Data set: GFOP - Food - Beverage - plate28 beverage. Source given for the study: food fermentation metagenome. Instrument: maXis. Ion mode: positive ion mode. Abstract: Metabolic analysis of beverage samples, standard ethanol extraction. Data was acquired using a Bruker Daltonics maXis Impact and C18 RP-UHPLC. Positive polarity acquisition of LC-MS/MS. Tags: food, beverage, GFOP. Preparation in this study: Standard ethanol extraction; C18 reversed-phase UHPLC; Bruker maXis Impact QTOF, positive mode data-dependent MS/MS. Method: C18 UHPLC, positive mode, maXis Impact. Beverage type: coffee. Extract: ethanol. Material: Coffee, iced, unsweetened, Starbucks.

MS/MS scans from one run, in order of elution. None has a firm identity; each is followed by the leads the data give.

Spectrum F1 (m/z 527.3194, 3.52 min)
- 525.2205 ... 27
- 313.0717 ... 27
- 311.0555 ... 15
- 271.0627 ... 16
- 245.1312 ... 27
- 244.1292 ... 100 C10H18N3O4+
- 227.1009 ... 17
- 199.1076 ... 17 C9H15N2O3+
- 163.0392 ... 20 C9H7O3+
- 147.0773 ... 28 C5H11N2O3+
Result: Tentative composition C24H43N6O7+.

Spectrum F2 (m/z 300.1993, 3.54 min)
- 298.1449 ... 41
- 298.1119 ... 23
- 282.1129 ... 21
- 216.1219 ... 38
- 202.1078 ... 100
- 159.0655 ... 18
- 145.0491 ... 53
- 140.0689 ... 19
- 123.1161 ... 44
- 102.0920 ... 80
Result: Fragments with one fitting formula: 102.0920 C5H12NO+.

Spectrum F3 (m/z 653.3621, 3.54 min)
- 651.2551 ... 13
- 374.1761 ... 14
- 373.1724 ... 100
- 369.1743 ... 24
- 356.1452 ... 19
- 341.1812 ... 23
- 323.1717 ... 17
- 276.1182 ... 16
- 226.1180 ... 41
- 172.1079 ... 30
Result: Fragments with one fitting formula: 172.1079 C7H14N3O2+.

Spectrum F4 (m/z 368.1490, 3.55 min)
- 368.1521 ... 28 C21H22NO5+ (precursor)
- 366.1693 ... 27
- 178.0578 ... 14
- 177.0549 ... 100 C10H9O3+
- 163.0385 ... 24 C9H7O3+
- 149.0611 ... 8
- 146.0314 ... 6
- 145.0288 ... 59 C9H5O2+
- 120.0821 ... 6
- 117.0337 ... 8 C8H5O+
Result: Tentative composition C21H22NO5+.

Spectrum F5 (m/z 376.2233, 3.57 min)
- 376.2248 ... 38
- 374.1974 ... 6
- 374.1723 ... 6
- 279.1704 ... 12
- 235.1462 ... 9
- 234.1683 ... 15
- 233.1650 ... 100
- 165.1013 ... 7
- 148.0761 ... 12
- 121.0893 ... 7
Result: Tentative formulas, best first: C20H30N3O4+, score 0.21.

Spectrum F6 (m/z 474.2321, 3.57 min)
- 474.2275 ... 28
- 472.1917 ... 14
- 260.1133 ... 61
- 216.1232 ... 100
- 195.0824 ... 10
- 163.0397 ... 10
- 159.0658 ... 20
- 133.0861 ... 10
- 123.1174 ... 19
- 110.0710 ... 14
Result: Fragments with one fitting formula: 133.0861 C6H13O3+, 123.1174 C9H15+, 110.0710 C5H8N3+.

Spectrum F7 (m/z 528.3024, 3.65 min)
- 526.2272 ... 10
- 526.1794 ... 9
- 525.2171 ... 6
- 246.1158 ... 12
- 245.1137 ... 100 C10H17N2O5+
- 177.0544 ... 7 C10H9O3+
- 171.1140 ... 9 C8H15N2O2+
- 136.0764 ... 7 C8H10NO+
- 86.0973 ... 11 C5H12N+
- 70.0662 ... 7 C4H8N+
Result: Tentative composition C24H42N5O8+. This scan alone may not settle the call.
Chance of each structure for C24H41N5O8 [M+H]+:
- 0.13 CCC(C)C(NC(=O)CNC(=O)C(N)CC(C)C)C(=O)N1CCCC1C(=O)NC(CCC(=O)O)C(=O)O
- 0.04 CC(C)CC(NC(=O)C(NC(=O)C(C)N)C(C)C)C(=O)N1CCCC1C(=O)NC(CCC(=O)O)C(=O)O (in silico)
- 0.83 other

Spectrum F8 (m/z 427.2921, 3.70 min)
- 427.2923 ... 10 C21H39N4O5+ (precursor)
- 425.1817 ... 12
- 328.2230 ... 52 C16H30N3O4+
- 247.1337 ... 14
- 231.1705 ... 42 C11H23N2O3+
- 211.1438 ... 55 C11H19N2O2+
- 197.1289 ... 31 C10H17N2O2+
- 183.1500 ... 100 C10H19N2O+
- 169.1339 ... 32 C9H17N2O+
- 70.0669 ... 23
Result: C21H39N4O5+; most likely C21H38N4O5 as [M+H]+. No structure assigned.

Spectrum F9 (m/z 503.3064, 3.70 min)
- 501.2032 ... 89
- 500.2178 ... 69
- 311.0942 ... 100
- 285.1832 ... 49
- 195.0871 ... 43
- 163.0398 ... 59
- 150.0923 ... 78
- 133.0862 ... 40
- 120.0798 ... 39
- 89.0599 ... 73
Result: Fragments with one fitting formula: 150.0923 C9H12NO+, 133.0862 C6H13O3+, 89.0599 C4H9O2+. Often a marker: 133.0862 (polyethylene glycol unit), 89.0599 (polyethylene glycol unit); isomers are possible.

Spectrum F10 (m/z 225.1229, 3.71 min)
- 197.0598 ... 9
- 181.1345 ... 19 C10H17N2O+
- 165.0226 ... 9
- 153.1019 ... 100 C8H13N2O+
- 152.0946 ... 25 C8H12N2O+•
- 151.1219 ... 9
- 151.0863 ... 8 C8H11N2O+
- 138.0789 ... 41 C7H10N2O+•
- 137.0711 ... 52 C7H9N2O+
- 123.0922 ... 11 C7H11N2+
Result: Tentative composition C11H17N2O3+. The call may need more than this one scan.

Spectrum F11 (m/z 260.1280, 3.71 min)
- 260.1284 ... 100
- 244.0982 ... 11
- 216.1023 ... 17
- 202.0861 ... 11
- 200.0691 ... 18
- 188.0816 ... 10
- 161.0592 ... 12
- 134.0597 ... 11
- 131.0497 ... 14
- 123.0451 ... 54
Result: Tentative composition C15H18NO3+.

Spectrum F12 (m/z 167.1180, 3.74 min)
- 167.1182 ... 12 C9H15N2O+ (precursor)
- 165.0691 ... 6
- 153.0730 ... 6
- 152.0930 ... 37
- 151.0844 ... 6
- 139.0810 ... 8
- 138.0783 ... 42 C7H10N2O+•
- 137.0703 ... 100 C7H9N2O+
- 109.0756 ... 22 C6H9N2+
- 81.0458 ... 8 C4H5N2+
Result: C9H15N2O+; most likely C9H14N2O as [M+H]+. No structure assigned. Likely class: Diazines. This scan alone may not settle the call.
Chance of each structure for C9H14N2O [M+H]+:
- 0.38 3-Isobutyl-2-methoxypyrazine, COc1nccnc1CC(C)C
- 0.07 5-methyl-3-(2-methylpropyl)-1H-pyrazin-2-one, Cc1c[nH]c(=O)c(CC(C)C)n1
- 0.04 1-methyl-3-(2-methylpropyl)pyrazin-2-one, CC(C)Cc1nccn(C)c1=O
- 0.03 Cc1cnc(CC(C)C)c(=O)[nH]1 (in silico)
- 0.03 Cc1ncc(CC(C)C)nc1O (in silico)
- 0.45 other

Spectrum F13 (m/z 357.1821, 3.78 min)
- 357.1812 ... 51 C20H25N2O4+ (precursor)
- 355.1710 ... 21
- 355.1348 ... 23
- 199.1819 ... 18
- 166.0865 ... 30 C9H12NO2+
- 163.0381 ... 18
- 146.0602 ... 77 C9H8NO+
- 137.0717 ... 11 C7H9N2O+
- 120.0816 ... 100 C8H10N+
- 96.0445 ... 49 C5H6NO+
Result: C20H25N2O4+; most likely C20H24N2O4 as [M+H]+. No structure assigned.

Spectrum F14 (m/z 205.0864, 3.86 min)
- 205.0861 ... 100 C12H13O3+ (precursor)
- 190.0637 ... 23 C11H10O3+•
- 163.0770 ... 35
- 162.0668 ... 29 C10H10O2+•
- 145.0659 ... 57 C10H9O+
- 144.0567 ... 33 C10H8O+•
- 141.0684 ... 23
- 117.0696 ... 41 C9H9+
- 116.0618 ... 34 C9H8+•
- 115.0548 ... 31 C9H7+
Result: Tentative composition C12H13O3+. The call may need more than this one scan.

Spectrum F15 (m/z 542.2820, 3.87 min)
- 384.2542 ... 36 C22H32N4O2+•
- 366.2426 ... 48 C22H30N4O+•
- 338.2081 ... 92 C17H28N3O4+
- 310.2125 ... 31 C16H28N3O3+
- 205.0826 ... 87 C7H13N2O5+
- 197.1284 ... 55 C10H17N2O2+
- 185.1292 ... 32 C9H17N2O2+
- 157.1325 ... 29
- 134.0450 ... 46 C4H8NO4+
- 86.0968 ... 100 C5H12N+
Result: C24H40N5O9+; most likely C24H39N5O9 as [M+H]+. No structure assigned.

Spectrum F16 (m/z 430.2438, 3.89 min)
- 430.2425 ... 12 C21H36NO8+ (precursor)
- 242.1377 ... 5
- 217.1267 ... 10
- 216.1232 ... 100 C10H18NO4+
- 176.0920 ... 4 C7H14NO4+
- 159.0656 ... 37 C7H11O4+ from *CCOC(=O)CCC(=O)OC
- 123.1174 ... 17 C9H15+
- 115.0395 ... 12 C5H7O3+ from *C(=O)CCC(=O)OC
- 99.0449 ... 4 C5H7O2+
Result: [M+H]+ of C21H35NO8, probably COC(=O)CCC(=O)OCCN1C(C)(C)CC(OC(=O)CCC(=O)OC)CC1(C)C.
Chance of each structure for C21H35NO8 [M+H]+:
- 0.78 COC(=O)CCC(=O)OCCN1C(C)(C)CC(OC(=O)CCC(=O)OC)CC1(C)C
- 0.22 other

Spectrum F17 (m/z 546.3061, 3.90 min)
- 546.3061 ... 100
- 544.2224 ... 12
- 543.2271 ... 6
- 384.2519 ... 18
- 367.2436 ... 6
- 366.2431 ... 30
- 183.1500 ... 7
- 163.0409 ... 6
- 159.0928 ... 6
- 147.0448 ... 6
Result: Precursor loses C6H10O5 to 384.2519, C6H12O6 to 366.2431.

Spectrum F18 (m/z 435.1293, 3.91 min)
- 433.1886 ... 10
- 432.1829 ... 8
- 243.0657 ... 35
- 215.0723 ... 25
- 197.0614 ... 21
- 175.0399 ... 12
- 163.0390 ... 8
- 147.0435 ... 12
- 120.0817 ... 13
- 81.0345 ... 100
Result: Not annotated.

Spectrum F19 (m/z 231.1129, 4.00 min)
- 231.1126 ... 42 C13H15N2O2+ (precursor)
- 217.0919 ... 6
- 216.0884 ... 45
- 215.0822 ... 100 C12H11N2O2+
- 199.0873 ... 17 C12H11N2O+
- 121.0763 ... 30 C7H9N2+
Result: C13H15N2O2+; most likely C13H14N2O2 as [M+H]+. No structure assigned.
Chance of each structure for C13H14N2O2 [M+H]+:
- 0.08 2-methoxy-4-[(E)-2-(5-methyl-1H-pyrazol-3-yl)ethenyl]phenol, COc1cc(C=Cc2cc(C)[nH]n2)ccc1O
- 0.05 3-methoxy-4-[(E)-2-(5-methyl-1H-pyrazol-3-yl)ethenyl]phenol, COc1cc(O)ccc1C=Cc1cc(C)[nH]n1
- 0.04 2-methoxy-5-[2-(5-methyl-1H-pyrazol-3-yl)ethenyl]phenol, COc1ccc(C=Cc2cc(C)[nH]n2)cc1O
- 0.83 other

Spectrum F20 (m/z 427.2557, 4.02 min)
- 425.1751 ... 14
- 424.1835 ... 15
- 313.1554 ... 16 C18H21N2O3+
- 267.1477 ... 16 C14H21NO4+•
- 235.1425 ... 19
- 203.1397 ... 28 C9H19N2O3+
- 197.1289 ... 90 C10H17N2O2+
- 157.1344 ... 14 C8H17N2O+
- 120.0822 ... 18
- 86.0976 ... 100
Result: C20H35N4O6+; most likely C20H34N4O6 as [M+H]+. No structure assigned. This scan alone may not settle the call.
Chance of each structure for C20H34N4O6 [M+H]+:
- 0.06 CC(C)CC(NC(=O)C(CC(C)C)NC(=O)C1CCC(=O)N1)C(=O)NC(C)C(=O)O (in silico)
- 0.04 CCC(C)C(NC(=O)C1CCC(=O)N1)C(=O)NC(C(=O)NC(C)C(=O)O)C(C)CC (in silico)
- 0.90 other

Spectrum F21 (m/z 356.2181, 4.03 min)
- 354.1683 ... 16
- 354.1353 ... 9
- 338.1116 ... 14
- 216.1244 ... 10 C10H18NO4+
- 198.1330 ... 15
- 197.1293 ... 100 C10H17N2O2+
- 132.1008 ... 31
- 129.0663 ... 42 C5H9N2O2+
- 86.0970 ... 56 C5H12N+
- 84.0454 ... 17 C4H6NO+
Result: C17H30N3O5+; most likely C17H29N3O5 as [M+H]+. No structure assigned. Likely class: Carboxylic acids and derivatives.

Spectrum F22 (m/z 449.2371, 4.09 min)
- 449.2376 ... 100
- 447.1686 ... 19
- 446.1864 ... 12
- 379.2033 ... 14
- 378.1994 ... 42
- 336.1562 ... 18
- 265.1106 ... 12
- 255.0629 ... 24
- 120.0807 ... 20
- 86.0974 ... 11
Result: Fragments with one fitting formula: 120.0807 C8H10N+. Often a marker: 120.0807 (phenylalanine immonium); isomers are possible.

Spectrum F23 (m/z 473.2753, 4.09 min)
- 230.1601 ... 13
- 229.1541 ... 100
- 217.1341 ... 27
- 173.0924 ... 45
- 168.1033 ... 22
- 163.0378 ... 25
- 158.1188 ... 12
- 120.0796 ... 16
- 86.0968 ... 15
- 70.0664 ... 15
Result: Fragments with one fitting formula: 173.0924 C7H13N2O3+, 86.0968 C5H12N+.

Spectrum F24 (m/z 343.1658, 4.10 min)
- 343.1662 ... 41 C19H23N2O4+ (precursor)
- 211.1100 ... 8
- 192.0673 ... 13
- 183.1154 ... 7
- 166.0864 ... 17 C9H12NO2+
- 147.0614 ... 6
- 146.0604 ... 100 C9H8NO+
- 128.0502 ... 9 C9H6N+
- 120.0815 ... 52 C8H10N+
- 96.0449 ... 49 C5H6NO+
Result: C19H23N2O4+; most likely C19H22N2O4 as [M+H]+. No structure assigned. Likely class: Carboxylic acids and derivatives.

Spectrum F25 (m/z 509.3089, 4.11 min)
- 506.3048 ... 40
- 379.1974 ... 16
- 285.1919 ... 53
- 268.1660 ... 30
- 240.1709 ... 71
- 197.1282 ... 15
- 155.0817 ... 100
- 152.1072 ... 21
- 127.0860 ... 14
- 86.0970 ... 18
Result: Fragments with one fitting formula: 155.0817 C7H11N2O2+, 152.1072 C9H14NO+, 86.0970 C5H12N+. Often a marker: 86.0970 (leucine or isoleucine immonium); isomers are possible.

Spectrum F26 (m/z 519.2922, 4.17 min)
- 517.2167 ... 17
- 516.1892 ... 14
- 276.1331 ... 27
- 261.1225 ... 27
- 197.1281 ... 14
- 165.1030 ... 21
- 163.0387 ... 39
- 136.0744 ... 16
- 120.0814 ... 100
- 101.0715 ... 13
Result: Fragments with one fitting formula: 165.1030 C9H13N2O+, 120.0814 C8H10N+, 101.0715 C4H9N2O+. Often a marker: 120.0814 (phenylalanine immonium); isomers are possible.

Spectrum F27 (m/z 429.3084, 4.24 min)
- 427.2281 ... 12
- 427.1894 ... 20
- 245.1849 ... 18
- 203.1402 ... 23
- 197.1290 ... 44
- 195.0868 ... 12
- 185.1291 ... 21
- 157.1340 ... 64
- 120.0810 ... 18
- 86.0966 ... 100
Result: Tentative formulas, best first: C21H41N4O5+, score 0.15. Fragments with one fitting formula: 157.1340 C8H17N2O+, 120.0810 C8H10N+, 86.0966 C5H12N+. Often a marker: 120.0810 (phenylalanine immonium), 86.0966 (leucine or isoleucine immonium); isomers are possible.

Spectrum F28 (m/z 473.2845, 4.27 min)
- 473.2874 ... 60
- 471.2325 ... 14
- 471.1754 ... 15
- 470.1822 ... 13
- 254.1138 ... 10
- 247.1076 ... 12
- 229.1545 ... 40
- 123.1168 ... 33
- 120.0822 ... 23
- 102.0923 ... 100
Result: Fragments with one fitting formula: 123.1168 C9H15+.

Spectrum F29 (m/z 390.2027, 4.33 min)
- 388.1411 ... 7
- 232.1133 ... 9 C17H14N+
- 231.1147 ... 32
- 186.0947 ... 12
- 166.0858 ... 9 C9H12NO2+
- 132.1014 ... 13 C6H14NO2+
- 121.0845 ... 15
- 120.0808 ... 100 C8H10N+
- 86.0971 ... 26 C5H12N+
- 84.0461 ... 7
Result: C20H28N3O5+; most likely C20H27N3O5 as [M+H]+. No structure assigned.

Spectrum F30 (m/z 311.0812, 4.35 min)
- 311.0808 ... 15 C12H15N4O4S+ (precursor)
- 245.1036 ... 10 C12H13N4O2+
- 218.0230 ... 9 C6H8N3O4S+ from *S(=O)(=O)Nc1cc(OC)nc(OC)n1
- 173.0583 ... 10
- 156.0770 ... 100 C6H10N3O2+ from *Nc1cc(OC)nc(OC)n1
- 156.0116 ... 37 C6H6NO2S+ from *S(=O)(=O)c1ccc(N)cc1
- 155.0686 ... 8
- 154.0622 ... 13 C6H8N3O2+ from *Nc1cc(OC)nc(OC)n1
- 108.0448 ... 41 C6H6NO+
- 92.0501 ... 10 C6H6N+ from *c1ccc(N)cc1
Result: [M+H]+ of C12H14N4O4S, probably Sulfadimethoxine, COc1cc(NS(=O)(=O)c2ccc(N)cc2)nc(OC)n1. Likely class: Benzene and substituted derivatives.
Chance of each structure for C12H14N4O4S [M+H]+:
- 0.79 Sulfadimethoxine, COc1cc(NS(=O)(=O)c2ccc(N)cc2)nc(OC)n1
- 0.09 sulphamoprine, COc1cc(OC)nc(NS(=O)(=O)c2ccc(N)cc2)n1
- 0.05 Sulfadoxine, COc1ncnc(NS(=O)(=O)c2ccc(N)cc2)c1OC
- 0.07 other

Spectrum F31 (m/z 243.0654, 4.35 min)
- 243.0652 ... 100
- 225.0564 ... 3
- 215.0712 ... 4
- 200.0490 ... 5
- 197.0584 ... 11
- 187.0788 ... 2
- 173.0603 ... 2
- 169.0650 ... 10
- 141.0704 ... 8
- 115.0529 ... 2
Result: C14H11O4+; most likely C14H10O4 as [M+H]+. No structure assigned.

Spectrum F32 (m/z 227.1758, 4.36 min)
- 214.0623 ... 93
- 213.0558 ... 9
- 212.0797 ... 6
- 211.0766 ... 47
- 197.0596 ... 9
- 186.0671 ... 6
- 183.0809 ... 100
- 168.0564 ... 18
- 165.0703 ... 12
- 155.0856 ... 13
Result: Tentative composition C12H23N2O2+. Some main peaks are unassigned, so the spectrum may be mixed.

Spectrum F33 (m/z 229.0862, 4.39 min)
- 229.0856 ... 44 C14H13O3+ (precursor)
- 214.0630 ... 86 C13H10O3+•
- 212.0818 ... 10
- 211.0749 ... 26 C14H11O2+
- 186.0659 ... 11
- 184.0821 ... 14
- 183.0808 ... 100 C13H11O+
- 168.0574 ... 16 C12H8O+•
- 155.0837 ... 12
- 129.0691 ... 9 C10H9+
Result: Tentative composition C14H13O3+. The call may need more than this one scan.
Chance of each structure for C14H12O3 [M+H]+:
- 0.17 Pannarol, Cc1cc(O)c2c(c1)oc1cc(O)cc(C)c12
- 0.04 3,7-dimethyldibenzofuran-1,9-diol, Cc1cc(O)c2c(c1)oc1cc(C)cc(O)c12
- 0.03 3,7-dihydroxy-1,9-dimethyldibenzofuran, Cc1cc(O)cc2oc3cc(O)cc(C)c3c12
- 0.03 9-methylfluorene-2,7,9-triol, CC1(O)c2cc(O)ccc2-c2ccc(O)cc21
- 0.73 other

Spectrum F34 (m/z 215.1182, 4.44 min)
- 215.1175 ... 13 C13H15N2O+ (precursor)
- 168.0694 ... 5
- 154.0721 ... 5
- 111.0565 ... 100
- 106.0746 ... 7
- 105.0706 ... 97 C8H9+
- 103.0548 ... 15 C8H7+
- 83.0612 ... 10 C4H7N2+
Result: Tentative composition C13H15N2O+. The call may need more than this one scan.
